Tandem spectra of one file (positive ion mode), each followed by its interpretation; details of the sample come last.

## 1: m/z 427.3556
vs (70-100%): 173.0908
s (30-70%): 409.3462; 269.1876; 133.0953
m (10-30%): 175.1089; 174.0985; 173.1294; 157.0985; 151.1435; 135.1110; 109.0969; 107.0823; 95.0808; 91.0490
Composition C29H47O2+; not identified further. Much of the strong signal is not assigned to this ion. Eluted at 613 s.

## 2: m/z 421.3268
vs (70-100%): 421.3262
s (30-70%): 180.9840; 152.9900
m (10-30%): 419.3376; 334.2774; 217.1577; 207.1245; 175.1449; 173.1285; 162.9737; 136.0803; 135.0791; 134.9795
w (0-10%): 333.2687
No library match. No formula scored well. Eluted at 614 s.

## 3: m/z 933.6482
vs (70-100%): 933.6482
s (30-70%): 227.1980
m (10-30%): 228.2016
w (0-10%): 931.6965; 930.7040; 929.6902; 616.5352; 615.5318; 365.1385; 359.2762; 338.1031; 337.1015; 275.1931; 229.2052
Ion formula probably C48H94NaO15+. Another ion of the same compound would help confirm this. Eluted at 614 s.

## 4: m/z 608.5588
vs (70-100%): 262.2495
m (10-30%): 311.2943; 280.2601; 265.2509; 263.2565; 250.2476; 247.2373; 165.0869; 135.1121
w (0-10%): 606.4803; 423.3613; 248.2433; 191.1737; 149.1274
Composition C38H74NO4+; not identified further. Much of the strong signal is not assigned to this ion. Eluted at 615 s.

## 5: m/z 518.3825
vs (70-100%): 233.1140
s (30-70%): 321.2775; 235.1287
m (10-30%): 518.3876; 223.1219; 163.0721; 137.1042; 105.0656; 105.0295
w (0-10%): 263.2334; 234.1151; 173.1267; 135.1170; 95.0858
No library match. No formula scored well. By mass alone: 135.1170 C10H15+, 105.0656 C3H9N2O2+, 95.0858 C7H11+. Eluted at 616 s.

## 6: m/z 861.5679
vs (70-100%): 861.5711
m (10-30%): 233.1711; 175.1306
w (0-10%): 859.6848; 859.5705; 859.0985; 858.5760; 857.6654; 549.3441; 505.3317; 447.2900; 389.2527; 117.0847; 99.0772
Ion formula probably C44H86KO13+. Another ion of the same compound would help confirm this. Eluted at 622 s.

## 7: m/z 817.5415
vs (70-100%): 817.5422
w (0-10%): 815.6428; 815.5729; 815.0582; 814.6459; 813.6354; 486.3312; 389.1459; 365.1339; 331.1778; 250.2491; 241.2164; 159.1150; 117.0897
Ion formula probably C42H82KO12+. Another ion of the same compound would help confirm this. Eluted at 625 s.

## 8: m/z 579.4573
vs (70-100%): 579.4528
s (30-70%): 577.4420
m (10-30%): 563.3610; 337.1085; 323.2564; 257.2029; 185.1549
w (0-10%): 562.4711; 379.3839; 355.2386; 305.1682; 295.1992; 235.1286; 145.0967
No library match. No formula scored well. By mass alone: 145.0967 C6H13N2O2+. Eluted at 629 s.

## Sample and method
Sample origin: Homo sapiens
Instrument: maXis
Study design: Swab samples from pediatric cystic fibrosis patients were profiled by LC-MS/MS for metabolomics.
Clinical group: pediatric cystic fibrosis
Method: maXis LC-MS/MS
Dataset: Pediatric CF samples
